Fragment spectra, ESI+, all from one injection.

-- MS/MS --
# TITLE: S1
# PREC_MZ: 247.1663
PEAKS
205.1250	4
204.1366	4
190.0984	4
189.1138	4
187.1198	3
178.0966	3
176.1073	3
165.1142	10
162.1024	3
160.0964	4
149.0899	11
148.0872	35 <C8H10N3+ loss of C4H9N3>
126.0655	4
125.0882	10
124.0870	100 <C6H10N3+ loss of C6H9N3>
123.0917	4
108.0621	5
107.0914	4
107.0593	21 <C6H7N2+ loss of C6H12N4>
95.0642	6
ID: Ion formula probably C12H19N6+. The call may need more than this one scan. (p = 0.68). Eluted at 480 s.

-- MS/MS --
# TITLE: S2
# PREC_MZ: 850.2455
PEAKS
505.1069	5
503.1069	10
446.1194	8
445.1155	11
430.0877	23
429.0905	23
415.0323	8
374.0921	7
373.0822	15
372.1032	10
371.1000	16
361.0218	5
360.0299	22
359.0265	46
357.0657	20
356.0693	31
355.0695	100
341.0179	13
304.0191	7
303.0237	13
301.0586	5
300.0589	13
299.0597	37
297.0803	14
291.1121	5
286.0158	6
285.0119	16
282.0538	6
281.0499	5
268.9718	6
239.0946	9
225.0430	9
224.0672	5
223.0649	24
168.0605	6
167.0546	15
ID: Reads as siloxane background ion. (p = 0.95). Eluted at 471 s.

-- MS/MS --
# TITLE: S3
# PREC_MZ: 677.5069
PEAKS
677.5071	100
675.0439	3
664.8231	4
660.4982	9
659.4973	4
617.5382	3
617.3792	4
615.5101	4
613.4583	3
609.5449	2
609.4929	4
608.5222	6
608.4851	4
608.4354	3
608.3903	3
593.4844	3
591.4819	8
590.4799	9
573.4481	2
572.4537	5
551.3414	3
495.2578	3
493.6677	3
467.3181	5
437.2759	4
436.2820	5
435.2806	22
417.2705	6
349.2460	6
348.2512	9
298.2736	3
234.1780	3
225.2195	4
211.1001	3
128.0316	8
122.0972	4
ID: Ion formula probably C37H70N2NaO7+. Eluted at 477 s.

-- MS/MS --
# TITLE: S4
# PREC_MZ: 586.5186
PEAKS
584.4556	7
584.2742	6
583.3939	4
558.0153	8
547.9474	7
532.4612	6
527.5284	6
455.9795	4
441.0052	6
386.3840	6
283.2725	9
282.2761	28
266.2814	5
266.2088	4
265.8819	6
265.2716	23
264.2678	100 <C18H34N+>
253.2688	10
252.2656	14
252.2119	6
189.1656	7
180.1069	6
133.1005	5 <C10H13+>
129.0704	6
92.0555	6
82.0647	13 <C5H8N+>
ID: Likely the lipid Cer 38:5;O2 (C38H67NO3, [M+H]+). A better scan would help confirm this. (p = 0.71). Eluted at 476 s.

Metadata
Species: Mus musculus
Mass spectrometer: impact
Material: feces
Genotype: ApoE knockout
Title: ApoE-Knockout Mice Hypoxia Antibiotics
